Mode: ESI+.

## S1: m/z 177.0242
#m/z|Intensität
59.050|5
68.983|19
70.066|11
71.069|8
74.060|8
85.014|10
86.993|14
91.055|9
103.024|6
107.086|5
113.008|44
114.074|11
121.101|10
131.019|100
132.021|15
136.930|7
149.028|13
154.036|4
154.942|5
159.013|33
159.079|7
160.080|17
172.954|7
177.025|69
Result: Likely magnesium adduct ion: MgC4H9O6+. Estimated probability 0.69. The spectrum may be mixed. Eluted at 53 s. Collision energy 40.

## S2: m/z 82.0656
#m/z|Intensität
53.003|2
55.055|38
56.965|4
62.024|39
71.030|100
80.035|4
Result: Losses from the precursor: HCN to 55.055. Low-mass fragments fit 55.055 C4H7+. Formula: undetermined. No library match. Eluted at 53 s. Collision energy 40.

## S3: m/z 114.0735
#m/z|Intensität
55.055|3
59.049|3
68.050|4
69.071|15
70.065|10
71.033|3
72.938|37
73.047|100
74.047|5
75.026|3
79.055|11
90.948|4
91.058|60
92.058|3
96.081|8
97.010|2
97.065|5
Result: Formula: undetermined. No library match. Eluted at 53 s. Collision energy 40.

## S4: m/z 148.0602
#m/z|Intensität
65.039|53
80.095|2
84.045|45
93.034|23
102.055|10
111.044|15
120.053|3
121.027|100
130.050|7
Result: Composition C5H10NO4+; not identified further. Much of the strong signal is not assigned to this ion. Eluted at 53 s. Collision energy 40.

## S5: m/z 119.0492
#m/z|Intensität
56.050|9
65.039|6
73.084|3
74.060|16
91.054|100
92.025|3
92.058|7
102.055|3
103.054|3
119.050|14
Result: Best ion formula, uncertain: C8H7O+. Estimated probability 0.68. The spectrum may be mixed. Eluted at 53 s. Collision energy 40.
Structure candidates for C8H8O2 [M+H-H2O]+, most likely first: Phenylacetic acid, O=C(O)Cc1ccccc1: 0.30; none of these: 0.70
Fragment ions: 119.050: precursor; 91.054: C7H7+ (CO lost); 65.039: C5H5+ (C3H2O lost)

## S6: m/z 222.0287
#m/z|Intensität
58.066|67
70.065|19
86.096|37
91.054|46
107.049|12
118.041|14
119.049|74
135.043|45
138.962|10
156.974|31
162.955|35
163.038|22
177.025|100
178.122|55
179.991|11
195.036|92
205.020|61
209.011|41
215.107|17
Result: Losses from the precursor: C3H9N to 162.955. Low-mass fragments fit 70.065 C4H8N+, 58.066 C3H8N+. Possible markers: 70.065 (proline immonium). Formula: undetermined. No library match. Eluted at 53 s. Collision energy 40.

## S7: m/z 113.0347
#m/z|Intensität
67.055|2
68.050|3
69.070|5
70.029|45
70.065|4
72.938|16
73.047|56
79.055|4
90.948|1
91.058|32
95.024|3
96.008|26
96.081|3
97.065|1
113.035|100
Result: Composition C4H5N2O2+; not identified further. Eluted at 53 s. Collision energy 40.

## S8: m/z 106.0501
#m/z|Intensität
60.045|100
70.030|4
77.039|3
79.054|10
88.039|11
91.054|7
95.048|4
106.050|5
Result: Likely SERINE, NC(CO)C(=O)O (C3H7NO3, [M+H]+). Likely class: Carboxylic acids and derivatives. Estimated probability 0.88. Eluted at 53 s. Collision energy 40.
Structure candidates for C3H7NO3 [M+H]+, most likely first: SERINE, NC(CO)C(=O)O: 0.88; none of these: 0.12
Fragment ions: 106.050: precursor; 88.039: C3H6NO2+ (H2O lost); 60.045: C2H6NO+ (CH2O2 lost)

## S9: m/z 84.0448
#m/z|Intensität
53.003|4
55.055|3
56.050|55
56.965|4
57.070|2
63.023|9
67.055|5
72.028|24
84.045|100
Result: C4H6NO+; most likely C4H5NO as [M+H]+. No structure assigned. Estimated probability 0.85. The spectrum may be mixed. Eluted at 53 s. Collision energy 40.
Fragment ions: 84.045: precursor; 56.050: C3H6N+ (CO lost); 53.003: C3HO+ (CH5N lost)

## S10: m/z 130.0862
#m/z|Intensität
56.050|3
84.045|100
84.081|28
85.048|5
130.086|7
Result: Tentatively Pipecolic acid, O=C(O)C1CCCCN1 (C6H11NO2, [M+H]+). Likely class: Carboxylic acids and derivatives. Estimated probability 0.68. The spectrum may be mixed. Eluted at 53 s. Collision energy 40.
Structure candidates for C6H11NO2 [M+H]+, most likely first: Pipecolic acid, O=C(O)C1CCCCN1: 0.68; none of these: 0.32
Fragment ions: 130.086: precursor; 84.081: C5H10N+ (CH2O2 lost); 84.045: C4H6NO+ (C2H6O lost)

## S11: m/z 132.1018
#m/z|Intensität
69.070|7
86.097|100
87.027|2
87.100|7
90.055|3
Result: Tentatively Leucine, CC(C)CC(N)C(=O)O or a related isomer (C6H13NO2, [M+H]+). Likely class: Carboxylic acids and derivatives. Estimated probability 0.63. Eluted at 54 s. Collision energy 40.
Structure candidates for C6H13NO2 [M+H]+, most likely first: Leucine, CC(C)CC(N)C(=O)O: 0.63; Isoleucine, CCC(C)C(N)C(=O)O: 0.05; none of these: 0.32
Fragment ions: 86.097: C5H12N+ (CH2O2 lost); 69.070: C5H9+ (CH5NO2 lost)

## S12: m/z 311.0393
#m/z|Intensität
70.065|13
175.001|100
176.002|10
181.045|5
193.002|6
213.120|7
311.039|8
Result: Best ion formula, uncertain: C10H8KN8O2+. Another ion of the same compound would help confirm this. Estimated probability 0.73. Eluted at 54 s. Collision energy 40.
Fragment ions: 311.039: precursor; 175.001: C5H4KN4O+ (C5H4N4O lost)

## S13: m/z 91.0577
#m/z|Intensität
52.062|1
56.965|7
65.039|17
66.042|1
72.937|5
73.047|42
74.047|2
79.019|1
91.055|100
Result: Likely siloxane background ion. Estimated probability 0.95. The spectrum may be mixed. Eluted at 54 s. Collision energy 40.

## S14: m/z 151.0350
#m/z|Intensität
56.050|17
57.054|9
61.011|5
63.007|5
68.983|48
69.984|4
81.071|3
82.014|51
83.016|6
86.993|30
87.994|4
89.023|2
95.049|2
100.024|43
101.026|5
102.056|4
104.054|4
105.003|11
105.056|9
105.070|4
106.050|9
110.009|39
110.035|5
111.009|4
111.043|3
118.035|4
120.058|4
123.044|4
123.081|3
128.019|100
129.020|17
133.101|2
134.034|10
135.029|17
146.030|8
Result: Likely magnesium adduct ion: MgC5H7N2O2+. This scan alone may not settle the call. Estimated probability 0.77. Eluted at 54 s. Collision energy 40.

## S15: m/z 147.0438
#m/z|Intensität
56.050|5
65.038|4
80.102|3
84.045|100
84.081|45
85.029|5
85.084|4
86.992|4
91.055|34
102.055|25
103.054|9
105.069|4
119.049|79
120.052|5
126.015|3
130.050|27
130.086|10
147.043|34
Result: Losses from the precursor: CO to 119.049. Low-mass fragments fit 103.054 C8H7+, 91.055 C7H7+, 85.029 C4H5O2+, 84.081 C5H10N+, 84.045 C4H6NO+, 56.050 C3H6N+. Possible markers: 91.055 (benzyl or tropylium), 84.081 (lysine or pipecolate immonium), 84.045 (glutamate or glutamine fragment). Formula: undetermined. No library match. The spectrum may be mixed. Eluted at 54 s. Collision energy 40.

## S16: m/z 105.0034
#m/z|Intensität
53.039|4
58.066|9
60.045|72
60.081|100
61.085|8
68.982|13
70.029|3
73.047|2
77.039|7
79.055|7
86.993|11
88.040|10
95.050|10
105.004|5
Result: Losses from the precursor: H2O to 86.993, 2 H2O to 68.982. Formula: undetermined. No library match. Eluted at 54 s. Collision energy 40.

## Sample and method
Species: Homo sapiens
Instrument: Thermo Q Exactive HF-X Orbitrap
Study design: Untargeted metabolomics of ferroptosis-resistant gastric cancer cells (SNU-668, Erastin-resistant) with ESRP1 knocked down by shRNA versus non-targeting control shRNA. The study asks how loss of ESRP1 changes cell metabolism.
Strain: SNU-668 Erastin-resistant
Genotype: non-targeting control shRNA
Method: positive ion mode
Material: gastric cancer cells
Sample metadata: treatment: Control
Title: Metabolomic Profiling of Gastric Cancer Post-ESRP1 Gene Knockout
